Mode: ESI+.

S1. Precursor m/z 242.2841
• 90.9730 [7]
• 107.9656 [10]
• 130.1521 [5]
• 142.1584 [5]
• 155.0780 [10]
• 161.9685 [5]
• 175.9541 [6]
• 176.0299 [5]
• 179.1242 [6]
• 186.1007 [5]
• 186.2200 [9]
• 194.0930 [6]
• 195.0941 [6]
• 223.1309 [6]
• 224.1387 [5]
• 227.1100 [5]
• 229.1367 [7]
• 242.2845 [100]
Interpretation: Ion formula probably C16H36N+. RT 9.9 min.

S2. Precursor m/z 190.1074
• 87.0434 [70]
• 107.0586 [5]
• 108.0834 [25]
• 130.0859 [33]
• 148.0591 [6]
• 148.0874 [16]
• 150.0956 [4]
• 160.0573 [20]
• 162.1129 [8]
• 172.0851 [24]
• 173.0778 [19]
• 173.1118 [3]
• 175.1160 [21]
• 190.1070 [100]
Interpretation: Ion formula C8H16NO4+; adduct and structure open. RT 9.2 min.

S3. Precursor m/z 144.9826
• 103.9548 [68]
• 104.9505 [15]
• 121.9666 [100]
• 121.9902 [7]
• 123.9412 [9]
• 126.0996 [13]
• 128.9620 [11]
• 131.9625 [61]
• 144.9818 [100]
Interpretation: Reads as inorganic or metal-containing ion. (p = 0.80). RT 9.2 min.

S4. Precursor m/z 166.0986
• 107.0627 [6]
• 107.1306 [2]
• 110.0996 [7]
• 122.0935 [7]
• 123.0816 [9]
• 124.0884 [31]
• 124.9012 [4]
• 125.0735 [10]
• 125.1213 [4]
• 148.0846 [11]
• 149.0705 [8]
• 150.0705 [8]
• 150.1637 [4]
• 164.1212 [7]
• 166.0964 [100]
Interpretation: Precursor loses C2H2O to 124.0884. By mass alone: 123.0816 C8H11O+. RT 9.9 min.

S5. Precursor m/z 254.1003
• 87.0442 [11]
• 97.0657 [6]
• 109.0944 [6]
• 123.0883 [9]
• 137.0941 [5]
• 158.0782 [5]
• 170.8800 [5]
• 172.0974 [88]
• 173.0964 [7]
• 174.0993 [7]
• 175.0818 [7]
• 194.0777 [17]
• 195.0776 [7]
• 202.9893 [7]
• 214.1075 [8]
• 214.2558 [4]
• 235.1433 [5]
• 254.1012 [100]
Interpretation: Ion formula probably C10H17NNaO5+. (p = 0.59). RT 8.7 min.
Candidates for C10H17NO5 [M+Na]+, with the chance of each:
  2-[acetyl(2-acetyloxyethyl)amino]ethyl acetate, CC(=O)OCCN(CCOC(C)=O)C(C)=O, p=0.46
  not listed, p=0.54
Assigned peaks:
  87.0442 C4H7O2+
  97.0657 C6H9O+
  137.0941 C7H14NaO+
  158.0782 C5H13NNaO3+ loss of C5H4O2
  172.0974 C8H14NO3+ loss of C2H3NaO2
  194.0777 C8H13NNaO3+ loss of C2H4O2
  214.1075 C10H16NO4+ loss of HNaO
  254.1012 precursor

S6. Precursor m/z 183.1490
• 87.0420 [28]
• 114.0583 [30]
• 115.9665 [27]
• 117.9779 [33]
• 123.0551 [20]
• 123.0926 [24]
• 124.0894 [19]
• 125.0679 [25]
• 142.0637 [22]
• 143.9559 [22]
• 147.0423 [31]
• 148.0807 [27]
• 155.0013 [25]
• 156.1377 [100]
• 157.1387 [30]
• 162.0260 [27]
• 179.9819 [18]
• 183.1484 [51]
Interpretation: Precursor loses HCN to 156.1377. By mass alone: 123.0926 C7H11N2+. RT 9.3 min.

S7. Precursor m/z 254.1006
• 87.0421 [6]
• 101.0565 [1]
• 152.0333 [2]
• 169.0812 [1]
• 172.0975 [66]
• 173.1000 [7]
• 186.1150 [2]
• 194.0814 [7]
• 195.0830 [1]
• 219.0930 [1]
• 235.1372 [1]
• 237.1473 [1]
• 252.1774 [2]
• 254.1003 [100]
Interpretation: Ranked ion formulas (unconfirmed): C12H16NO5+, score 0.14. By mass alone: 172.0975 C8H14NO3+. RT 9.4 min.

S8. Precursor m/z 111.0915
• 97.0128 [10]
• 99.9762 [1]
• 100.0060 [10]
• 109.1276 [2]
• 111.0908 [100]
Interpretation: Ion formula probably C6H11N2+. RT 9.8 min.

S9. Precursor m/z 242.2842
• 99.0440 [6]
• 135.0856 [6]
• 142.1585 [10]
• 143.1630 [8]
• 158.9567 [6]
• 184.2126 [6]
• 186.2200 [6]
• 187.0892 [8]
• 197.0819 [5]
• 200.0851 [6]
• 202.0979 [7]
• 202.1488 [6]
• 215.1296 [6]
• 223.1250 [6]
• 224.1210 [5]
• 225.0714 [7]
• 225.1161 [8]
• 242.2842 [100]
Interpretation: Ion formula C16H36N+; adduct and structure open. RT 9.8 min.

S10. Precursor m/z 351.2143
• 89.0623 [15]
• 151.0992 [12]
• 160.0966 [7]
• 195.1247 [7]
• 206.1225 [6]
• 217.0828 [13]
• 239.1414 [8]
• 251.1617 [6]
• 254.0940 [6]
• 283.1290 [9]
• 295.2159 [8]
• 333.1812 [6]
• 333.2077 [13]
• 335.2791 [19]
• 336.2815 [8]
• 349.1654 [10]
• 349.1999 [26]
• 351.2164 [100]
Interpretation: No confident match or formula. RT 9.7 min.

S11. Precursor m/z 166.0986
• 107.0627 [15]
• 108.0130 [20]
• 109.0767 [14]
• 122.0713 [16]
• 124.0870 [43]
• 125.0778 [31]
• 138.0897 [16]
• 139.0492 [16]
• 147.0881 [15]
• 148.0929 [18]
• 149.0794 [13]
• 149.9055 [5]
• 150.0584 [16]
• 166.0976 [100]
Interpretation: Precursor loses C2H2O to 124.0870. By mass alone: 109.0767 C6H9N2+. RT 9.8 min.

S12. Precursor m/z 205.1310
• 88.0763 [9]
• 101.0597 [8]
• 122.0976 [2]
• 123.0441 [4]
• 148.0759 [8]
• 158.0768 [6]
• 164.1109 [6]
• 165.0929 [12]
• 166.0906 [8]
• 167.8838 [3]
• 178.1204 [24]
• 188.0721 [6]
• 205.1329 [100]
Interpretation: Precursor loses HCN to 178.1204. By mass alone: 88.0763 C4H10NO+. RT 8.9 min.

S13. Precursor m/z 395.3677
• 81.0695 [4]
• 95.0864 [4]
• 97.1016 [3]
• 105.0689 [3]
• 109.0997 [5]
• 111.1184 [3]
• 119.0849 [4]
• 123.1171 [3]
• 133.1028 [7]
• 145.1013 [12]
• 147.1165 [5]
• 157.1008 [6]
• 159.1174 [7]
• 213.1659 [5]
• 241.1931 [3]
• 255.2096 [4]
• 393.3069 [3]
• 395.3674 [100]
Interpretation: Ion formula probably C29H47+. (p = 0.81). RT 8.8 min.
Assigned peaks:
  81.0695 C6H9+
  95.0864 C7H11+
  97.1016 C7H13+
  105.0689 C8H9+
  119.0849 C9H11+
  123.1171 C9H15+
  145.1013 C11H13+
  147.1165 C11H15+
  157.1008 C12H13+
  159.1174 C12H15+
  255.2096 C19H27+
  395.3674 precursor

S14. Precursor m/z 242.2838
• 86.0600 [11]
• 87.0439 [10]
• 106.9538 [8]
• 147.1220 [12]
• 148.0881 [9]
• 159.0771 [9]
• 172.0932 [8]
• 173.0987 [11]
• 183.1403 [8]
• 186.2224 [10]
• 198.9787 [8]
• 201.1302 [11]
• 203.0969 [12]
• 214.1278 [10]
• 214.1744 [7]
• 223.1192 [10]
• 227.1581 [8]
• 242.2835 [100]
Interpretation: Ion formula probably C16H36N+. RT 9.7 min.

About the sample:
Species: Homo sapiens
MS platform: maXis
Material: house floor surface swab
Data set: Amazon urbanization skin and environmental samples
Keywords: Amazon, skin, environment, urbanization
Accession: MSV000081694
